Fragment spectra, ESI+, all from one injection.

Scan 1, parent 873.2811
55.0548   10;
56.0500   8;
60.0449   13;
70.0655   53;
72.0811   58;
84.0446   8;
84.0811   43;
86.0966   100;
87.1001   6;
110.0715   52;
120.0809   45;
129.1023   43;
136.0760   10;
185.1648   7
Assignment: Fragments with one fitting formula: 136.0760 C8H10NO+, 129.1023 C6H13N2O+, 120.0809 C8H10N+, 110.0715 C5H8N3+, 86.0966 C5H12N+, 84.0811 C5H10N+, 84.0446 C4H6NO+, 72.0811 C4H10N+, 70.0655 C4H8N+, 60.0449 C2H6NO+, 56.0500 C3H6N+, 55.0548 C4H7+. No confident formula. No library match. RT = 3.7 min

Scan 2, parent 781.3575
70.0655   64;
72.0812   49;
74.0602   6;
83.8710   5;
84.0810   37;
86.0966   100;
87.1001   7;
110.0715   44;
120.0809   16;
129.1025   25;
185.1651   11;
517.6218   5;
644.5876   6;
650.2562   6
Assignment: Fragments with one fitting formula: 129.1025 C6H13N2O+, 120.0809 C8H10N+, 110.0715 C5H8N3+, 86.0966 C5H12N+, 84.0810 C5H10N+, 74.0602 C3H8NO+, 72.0812 C4H10N+, 70.0655 C4H8N+. No confident formula. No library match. RT = 3.6 min

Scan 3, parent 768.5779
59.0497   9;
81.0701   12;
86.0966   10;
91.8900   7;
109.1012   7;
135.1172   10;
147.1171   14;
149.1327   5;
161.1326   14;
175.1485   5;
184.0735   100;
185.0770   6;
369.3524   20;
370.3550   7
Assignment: Fragments with one fitting formula: 161.1326 C12H17+, 149.1327 C11H17+, 147.1171 C11H15+, 135.1172 C10H15+, 109.1012 C8H13+, 86.0966 C5H12N+, 81.0701 C6H9+, 59.0497 C3H7O+. No confident formula. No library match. RT = 7.9 min

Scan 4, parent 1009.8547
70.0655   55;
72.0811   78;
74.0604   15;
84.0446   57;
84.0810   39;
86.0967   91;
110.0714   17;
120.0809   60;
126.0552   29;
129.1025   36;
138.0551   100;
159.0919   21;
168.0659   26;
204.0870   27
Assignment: Fragments with one fitting formula: 168.0659 C8H10NO3+, 159.0919 C10H11N2+, 138.0551 C7H8NO2+, 129.1025 C6H13N2O+, 126.0552 C6H8NO2+, 120.0809 C8H10N+, 110.0714 C5H8N3+, 86.0967 C5H12N+, 84.0810 C5H10N+, 84.0446 C4H6NO+, 74.0604 C3H8NO+, 72.0811 C4H10N+, 70.0655 C4H8N+. No confident formula. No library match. RT = 4.3 min

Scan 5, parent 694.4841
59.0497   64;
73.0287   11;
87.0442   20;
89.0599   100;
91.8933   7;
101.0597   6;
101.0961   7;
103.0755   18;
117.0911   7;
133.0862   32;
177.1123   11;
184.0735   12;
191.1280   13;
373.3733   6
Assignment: Fragments with one fitting formula: 133.0862 C6H13O3+, 117.0911 C6H13O2+, 103.0755 C5H11O2+, 101.0961 C6H13O+, 101.0597 C5H9O2+, 89.0599 C4H9O2+, 87.0442 C4H7O2+, 73.0287 C3H5O2+, 59.0497 C3H7O+. No confident formula. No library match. RT = 6.6 min

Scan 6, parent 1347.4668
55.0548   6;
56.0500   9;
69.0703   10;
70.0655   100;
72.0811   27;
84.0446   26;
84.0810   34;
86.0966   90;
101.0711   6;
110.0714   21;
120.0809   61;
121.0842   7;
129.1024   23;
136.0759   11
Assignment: Fragments with one fitting formula: 136.0759 C8H10NO+, 129.1024 C6H13N2O+, 120.0809 C8H10N+, 110.0714 C5H8N3+, 101.0711 C4H9N2O+, 86.0966 C5H12N+, 84.0810 C5H10N+, 84.0446 C4H6NO+, 72.0811 C4H10N+, 70.0655 C4H8N+, 69.0703 C5H9+, 56.0500 C3H6N+, 55.0548 C4H7+. No confident formula. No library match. RT = 3.7 min

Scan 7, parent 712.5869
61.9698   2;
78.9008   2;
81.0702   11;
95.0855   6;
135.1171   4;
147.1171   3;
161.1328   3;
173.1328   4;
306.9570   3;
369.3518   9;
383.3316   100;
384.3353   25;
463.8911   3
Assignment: Fragments with one fitting formula: 95.0855 C7H11+, 81.0702 C6H9+. No confident formula. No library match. RT = 7.8 min

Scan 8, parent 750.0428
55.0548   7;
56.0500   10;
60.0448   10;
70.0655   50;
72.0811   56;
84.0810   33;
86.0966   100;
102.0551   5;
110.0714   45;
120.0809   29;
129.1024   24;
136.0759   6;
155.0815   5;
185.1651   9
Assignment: Fragments with one fitting formula: 155.0815 C7H11N2O2+, 136.0759 C8H10NO+, 129.1024 C6H13N2O+, 120.0809 C8H10N+, 110.0714 C5H8N3+, 102.0551 C4H8NO2+, 86.0966 C5H12N+, 84.0810 C5H10N+, 72.0811 C4H10N+, 70.0655 C4H8N+, 60.0448 C2H6NO+, 56.0500 C3H6N+, 55.0548 C4H7+. No confident formula. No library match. RT = 3.8 min

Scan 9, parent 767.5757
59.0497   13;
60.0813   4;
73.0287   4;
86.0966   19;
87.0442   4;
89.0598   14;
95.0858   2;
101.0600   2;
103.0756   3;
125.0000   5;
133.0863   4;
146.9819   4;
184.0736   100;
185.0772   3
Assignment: Fragments with one fitting formula: 89.0598 C4H9O2+, 86.0966 C5H12N+, 59.0497 C3H7O+. No confident formula. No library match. RT = 6.7 min

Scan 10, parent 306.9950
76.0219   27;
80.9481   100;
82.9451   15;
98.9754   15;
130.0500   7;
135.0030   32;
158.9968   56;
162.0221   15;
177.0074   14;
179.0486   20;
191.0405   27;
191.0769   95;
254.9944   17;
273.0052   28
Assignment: No confident formula. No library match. RT = 0.3 min

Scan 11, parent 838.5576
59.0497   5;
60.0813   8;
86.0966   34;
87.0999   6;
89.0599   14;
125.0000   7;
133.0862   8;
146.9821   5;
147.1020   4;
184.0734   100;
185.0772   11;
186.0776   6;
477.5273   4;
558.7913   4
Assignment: Fragments with one fitting formula: 133.0862 C6H13O3+, 89.0599 C4H9O2+, 86.0966 C5H12N+, 60.0813 C3H10N+, 59.0497 C3H7O+. No confident formula. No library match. RT = 6.3 min

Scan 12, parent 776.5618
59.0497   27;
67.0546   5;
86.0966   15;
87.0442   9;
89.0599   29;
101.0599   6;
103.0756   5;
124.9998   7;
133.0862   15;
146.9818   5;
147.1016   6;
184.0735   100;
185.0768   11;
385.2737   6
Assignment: Fragments with one fitting formula: 147.1016 C7H15O3+, 133.0862 C6H13O3+, 103.0756 C5H11O2+, 101.0599 C5H9O2+, 89.0599 C4H9O2+, 87.0442 C4H7O2+, 86.0966 C5H12N+, 67.0546 C5H7+, 59.0497 C3H7O+. No confident formula. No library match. RT = 7.0 min

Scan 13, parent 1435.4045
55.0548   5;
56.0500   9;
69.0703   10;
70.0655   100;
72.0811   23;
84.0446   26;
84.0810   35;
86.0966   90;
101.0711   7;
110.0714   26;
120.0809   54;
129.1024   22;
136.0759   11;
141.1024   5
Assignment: Fragments with one fitting formula: 141.1024 C7H13N2O+, 136.0759 C8H10NO+, 129.1024 C6H13N2O+, 120.0809 C8H10N+, 110.0714 C5H8N3+, 101.0711 C4H9N2O+, 86.0966 C5H12N+, 84.0810 C5H10N+, 84.0446 C4H6NO+, 72.0811 C4H10N+, 70.0655 C4H8N+, 69.0703 C5H9+, 56.0500 C3H6N+, 55.0548 C4H7+. No confident formula. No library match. RT = 3.6 min

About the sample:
Organism: Mus musculus
Acquired on: Q Exactive
Sample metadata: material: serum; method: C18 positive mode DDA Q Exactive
Project: Maternal Infant Mouse Antibiotics
Repository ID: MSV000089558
